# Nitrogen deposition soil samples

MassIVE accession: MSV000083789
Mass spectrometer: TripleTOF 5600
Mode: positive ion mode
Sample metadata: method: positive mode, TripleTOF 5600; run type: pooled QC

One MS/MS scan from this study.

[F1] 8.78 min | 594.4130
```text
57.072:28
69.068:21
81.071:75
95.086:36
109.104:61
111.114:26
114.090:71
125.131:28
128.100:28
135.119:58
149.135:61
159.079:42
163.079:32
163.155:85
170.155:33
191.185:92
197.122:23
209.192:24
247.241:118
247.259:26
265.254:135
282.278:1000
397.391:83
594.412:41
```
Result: Best ion formula, uncertain: C30H61NO8P+.
Ranked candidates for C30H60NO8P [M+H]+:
  CCCCCCCCCCCCCCCC(=O)NCCOP(=O)(O)OCC(O)COC(=O)CCCCCCCC (35%)
  none of these (65%)
Assigned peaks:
  m/z 81.071 C6H9+
  m/z 114.090 C6H12NO+
  m/z 159.079 C11H11O+
  m/z 247.241 C18H31+
  m/z 265.254 C18H33O+
  m/z 282.278 C18H36NO+
  m/z 594.412 C30H61NO8P+ (precursor)
